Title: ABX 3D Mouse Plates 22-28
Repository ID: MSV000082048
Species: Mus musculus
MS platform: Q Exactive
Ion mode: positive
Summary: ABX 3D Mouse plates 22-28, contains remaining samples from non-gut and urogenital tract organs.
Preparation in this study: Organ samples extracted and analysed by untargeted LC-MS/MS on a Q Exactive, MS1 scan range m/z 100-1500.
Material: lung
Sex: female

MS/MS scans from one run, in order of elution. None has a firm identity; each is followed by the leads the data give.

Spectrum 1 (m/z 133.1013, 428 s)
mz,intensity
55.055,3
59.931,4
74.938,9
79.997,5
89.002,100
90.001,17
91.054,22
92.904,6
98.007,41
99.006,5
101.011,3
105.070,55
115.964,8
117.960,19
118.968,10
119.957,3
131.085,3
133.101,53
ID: Composition C10H13+; not identified further. Much of the strong signal is not assigned to this ion.

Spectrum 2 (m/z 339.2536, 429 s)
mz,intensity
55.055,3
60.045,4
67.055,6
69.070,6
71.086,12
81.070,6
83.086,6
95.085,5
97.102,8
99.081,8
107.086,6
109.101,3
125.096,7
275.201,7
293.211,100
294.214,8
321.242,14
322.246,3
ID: A weak lead: FA 18:3;O2 ethyl ester, C20H34O4, [M+H]+. Estimated probability 0.57.
Fragment ions: 321.242 C20H33O3+ loss of H2O | 293.211 C18H29O3+ loss of C2H6O | 275.201 C18H27O2+ loss of C2H8O2 | 125.096 C8H13O+ | 107.086 C8H11+ | 99.081 C6H11O+ | 97.102 C7H13+ | 95.085 C7H11+ | 83.086 C6H11+ | 81.070 C6H9+ | 71.086 C5H11+ | 69.070 C5H9+ | 67.055 C5H7+

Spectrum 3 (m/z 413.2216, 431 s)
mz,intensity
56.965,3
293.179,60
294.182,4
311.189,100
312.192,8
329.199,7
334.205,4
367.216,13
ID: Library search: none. Ranked ion formulas (unconfirmed): C19H33N4O4S+ (87% of fragment height). The first would be C19H32N4O4S as [M+H]+. Assuming C19H33N4O4S+: main product ions: 367.216 C18H31N4O2S+, 311.189 C15H27N4OS+. Mass differences fit CH2O2 to 367.216.

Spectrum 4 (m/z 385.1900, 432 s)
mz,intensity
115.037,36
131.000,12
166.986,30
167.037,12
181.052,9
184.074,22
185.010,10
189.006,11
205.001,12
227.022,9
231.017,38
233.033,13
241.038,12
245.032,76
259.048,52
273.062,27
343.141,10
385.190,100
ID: Likely metal adduct ion. Estimated probability 0.84.

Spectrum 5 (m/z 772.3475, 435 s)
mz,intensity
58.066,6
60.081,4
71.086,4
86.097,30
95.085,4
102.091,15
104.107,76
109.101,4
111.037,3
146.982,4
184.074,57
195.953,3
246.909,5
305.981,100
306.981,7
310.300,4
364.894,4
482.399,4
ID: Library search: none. Formula: undetermined. Small ions: 104.107 C5H14NO+, 102.091 C5H12NO+, 86.097 C5H12N+, 58.066 C3H8N+.

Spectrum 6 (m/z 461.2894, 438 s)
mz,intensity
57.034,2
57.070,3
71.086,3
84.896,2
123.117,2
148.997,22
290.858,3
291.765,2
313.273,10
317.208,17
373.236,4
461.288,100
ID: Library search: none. Formula: undetermined. Small ions: 123.117 C9H15+, 71.086 C5H11+, 57.070 C4H9+, 57.034 C3H5O+.

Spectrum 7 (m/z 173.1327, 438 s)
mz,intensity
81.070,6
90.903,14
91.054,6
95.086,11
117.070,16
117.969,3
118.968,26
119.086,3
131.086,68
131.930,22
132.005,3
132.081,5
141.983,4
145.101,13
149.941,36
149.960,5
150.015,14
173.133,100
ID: Composition C13H17+; not identified further. A better scan would help confirm this.

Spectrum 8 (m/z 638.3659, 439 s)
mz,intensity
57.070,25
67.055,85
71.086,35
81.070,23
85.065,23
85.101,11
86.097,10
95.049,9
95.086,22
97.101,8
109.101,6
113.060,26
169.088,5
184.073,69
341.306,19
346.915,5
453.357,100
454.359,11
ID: A weak lead: PS 24:1;O, C30H56NO11P, [M+H]+. Estimated probability 0.79.
Fragment ions: 453.357 C27H49O5+ | 341.306 C21H41O3+ | 184.073 C5H15NO4P+ | 113.060 C6H9O2+ | 109.101 C8H13+ | 97.101 C7H13+ | 95.086 C7H11+ | 95.049 C6H7O+ | 86.097 C5H12N+ | 85.101 C6H13+ | 85.065 C5H9O+ | 81.070 C6H9+ | 71.086 C5H11+ | 67.055 C5H7+ | 57.070 C4H9+

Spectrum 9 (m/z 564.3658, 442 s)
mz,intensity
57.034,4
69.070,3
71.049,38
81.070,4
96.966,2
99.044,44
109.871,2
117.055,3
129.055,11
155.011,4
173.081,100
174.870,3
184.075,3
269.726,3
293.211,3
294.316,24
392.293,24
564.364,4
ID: Ion formula probably C28H55NO8P+.
Fragment ions: 564.364 C28H55NO8P+ (precursor) | 392.293 C20H43NO4P+ | 294.316 C20H40N+ | 173.081 C8H13O4+ | 129.055 C6H9O3+ | 99.044 C5H7O2+ | 71.049 C4H7O+

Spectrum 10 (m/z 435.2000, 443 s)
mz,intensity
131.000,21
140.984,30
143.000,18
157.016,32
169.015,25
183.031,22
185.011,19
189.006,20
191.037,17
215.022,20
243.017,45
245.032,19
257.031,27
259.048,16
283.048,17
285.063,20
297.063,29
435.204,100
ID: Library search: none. Formula: undetermined.

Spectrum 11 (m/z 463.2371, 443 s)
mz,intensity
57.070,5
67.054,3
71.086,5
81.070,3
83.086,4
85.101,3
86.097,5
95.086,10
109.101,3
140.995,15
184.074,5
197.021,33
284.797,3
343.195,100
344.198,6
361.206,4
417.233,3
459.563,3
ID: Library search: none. Formula: undetermined. Small ions: 95.086 C7H11+, 71.086 C5H11+.

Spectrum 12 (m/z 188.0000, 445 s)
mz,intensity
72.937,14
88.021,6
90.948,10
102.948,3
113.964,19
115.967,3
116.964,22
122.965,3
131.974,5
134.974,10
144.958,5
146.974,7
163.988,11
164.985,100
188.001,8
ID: Likely inorganic or metal-containing ion. Estimated probability 0.80.

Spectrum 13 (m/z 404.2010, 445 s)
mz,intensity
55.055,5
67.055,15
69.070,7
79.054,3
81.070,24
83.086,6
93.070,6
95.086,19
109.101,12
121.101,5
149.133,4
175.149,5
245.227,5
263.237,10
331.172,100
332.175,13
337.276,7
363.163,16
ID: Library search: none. Formula: undetermined. Small ions: 121.101 C9H13+, 109.101 C8H13+, 95.086 C7H11+, 93.070 C7H9+, 83.086 C6H11+, 81.070 C6H9+, 69.070 C5H9+, 67.055 C5H7+.

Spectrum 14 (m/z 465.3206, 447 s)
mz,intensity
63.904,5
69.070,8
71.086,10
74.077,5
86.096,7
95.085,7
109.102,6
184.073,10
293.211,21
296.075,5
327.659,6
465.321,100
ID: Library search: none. Formula: undetermined. Small ions: 109.102 C8H13+, 95.085 C7H11+, 86.096 C5H12N+, 71.086 C5H11+, 69.070 C5H9+.

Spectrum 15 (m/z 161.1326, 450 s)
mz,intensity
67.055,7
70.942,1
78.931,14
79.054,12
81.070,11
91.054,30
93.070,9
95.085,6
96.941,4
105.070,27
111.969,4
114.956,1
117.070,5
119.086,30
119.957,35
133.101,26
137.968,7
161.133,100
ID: Composition C12H17+; not identified further. Estimated probability 1.00.
Candidates for C12H18O [M+H-H2O]+, with the chance of each: CC1(C)C2CC=C(C3(O)CC3)C1C2, p=5% | 2-ethenyl-6-ethylidenebicyclo[2.2.2]octan-2-ol, C=CC1(O)CC2CCC1C(=CC)C2, p=5% | other, p=90%
Fragment ions: 161.133 C12H17+ (precursor) | 133.101 C10H13+ loss of C2H4 | 119.086 C9H11+ loss of C3H6 | 117.070 C9H9+ loss of C3H8 | 105.070 C8H9+ loss of C4H8 | 95.085 C7H11+ loss of C5H6 | 93.070 C7H9+ loss of C5H8 | 91.054 C7H7+ loss of C5H10 | 81.070 C6H9+ loss of C6H8 | 79.054 C6H7+ loss of C6H10 | 67.055 C5H7+ loss of C7H10
